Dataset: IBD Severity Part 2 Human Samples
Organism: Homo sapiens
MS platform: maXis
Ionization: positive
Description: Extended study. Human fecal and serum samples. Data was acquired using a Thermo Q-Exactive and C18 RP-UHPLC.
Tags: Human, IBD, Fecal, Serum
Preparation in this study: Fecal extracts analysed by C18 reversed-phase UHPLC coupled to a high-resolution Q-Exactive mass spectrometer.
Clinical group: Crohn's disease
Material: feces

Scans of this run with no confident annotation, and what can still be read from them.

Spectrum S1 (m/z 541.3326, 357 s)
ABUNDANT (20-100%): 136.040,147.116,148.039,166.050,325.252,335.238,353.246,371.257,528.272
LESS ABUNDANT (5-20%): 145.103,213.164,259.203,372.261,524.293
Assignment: Low-mass fragments fit 147.116 C11H15+.

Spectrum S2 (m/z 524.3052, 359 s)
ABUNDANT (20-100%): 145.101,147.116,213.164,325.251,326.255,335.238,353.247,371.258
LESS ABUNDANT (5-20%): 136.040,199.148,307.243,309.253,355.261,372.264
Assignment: Low-mass fragments fit 147.116 C11H15+, 145.101 C11H13+.

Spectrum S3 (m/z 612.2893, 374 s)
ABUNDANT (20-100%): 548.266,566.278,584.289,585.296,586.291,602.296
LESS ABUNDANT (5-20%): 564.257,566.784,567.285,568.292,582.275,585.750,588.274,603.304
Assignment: Losses from the precursor: CH2O2 to 566.278, CH2O2 + H2O to 548.266.

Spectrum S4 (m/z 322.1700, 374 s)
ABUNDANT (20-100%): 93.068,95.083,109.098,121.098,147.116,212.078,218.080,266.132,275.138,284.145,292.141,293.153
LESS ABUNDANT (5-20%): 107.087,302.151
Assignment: No confident match or formula.

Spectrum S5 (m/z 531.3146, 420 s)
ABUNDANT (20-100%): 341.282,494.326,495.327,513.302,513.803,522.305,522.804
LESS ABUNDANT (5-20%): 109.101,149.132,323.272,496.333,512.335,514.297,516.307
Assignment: Low-mass fragments fit 149.132 C11H17+, 109.101 C8H13+.

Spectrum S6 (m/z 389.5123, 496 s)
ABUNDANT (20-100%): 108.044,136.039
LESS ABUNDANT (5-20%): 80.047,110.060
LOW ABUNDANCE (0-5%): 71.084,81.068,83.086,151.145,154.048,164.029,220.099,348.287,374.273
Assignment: Low-mass fragments fit 110.060 C6H8NO+, 108.044 C6H6NO+.

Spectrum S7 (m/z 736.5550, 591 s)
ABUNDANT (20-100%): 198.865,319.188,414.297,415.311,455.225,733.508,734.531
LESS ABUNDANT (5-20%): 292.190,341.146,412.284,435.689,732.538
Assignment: Best ion formula, uncertain: C46H74NO6+.

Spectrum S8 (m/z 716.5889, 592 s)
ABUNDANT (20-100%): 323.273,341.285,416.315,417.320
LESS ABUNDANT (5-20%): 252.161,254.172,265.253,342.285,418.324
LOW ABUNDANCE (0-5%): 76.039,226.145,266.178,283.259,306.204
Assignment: Best ion formula, uncertain: C44H78NO6+. Another ion of the same compound would help confirm this.
Fragment ions: m/z 416.315 C26H42NO3+; m/z 323.273 C24H35+; m/z 306.204 C18H28NO3+; m/z 76.039 C2H6NO2+

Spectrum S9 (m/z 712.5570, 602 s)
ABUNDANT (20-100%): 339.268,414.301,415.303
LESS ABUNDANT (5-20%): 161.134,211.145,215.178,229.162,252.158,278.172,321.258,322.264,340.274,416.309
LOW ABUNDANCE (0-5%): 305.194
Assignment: Ion formula C44H74NO6+; adduct and structure open.

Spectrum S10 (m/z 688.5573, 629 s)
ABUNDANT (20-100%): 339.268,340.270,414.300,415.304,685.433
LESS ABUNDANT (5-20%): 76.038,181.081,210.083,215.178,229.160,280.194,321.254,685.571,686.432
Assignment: Best ion formula, uncertain: C42H74NO6+.

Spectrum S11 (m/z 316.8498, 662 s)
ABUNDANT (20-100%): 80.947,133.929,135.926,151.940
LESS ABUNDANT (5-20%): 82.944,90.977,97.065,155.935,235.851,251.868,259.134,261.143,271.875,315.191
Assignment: Reads as inorganic or metal-containing ion.

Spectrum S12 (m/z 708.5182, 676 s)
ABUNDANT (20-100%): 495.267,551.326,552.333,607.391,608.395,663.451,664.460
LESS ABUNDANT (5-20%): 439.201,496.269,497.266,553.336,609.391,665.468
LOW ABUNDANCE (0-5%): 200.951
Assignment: Losses from the precursor: C2H7N to 663.451. Tentative formulas, best first: C51H66NO+, score 0.13.
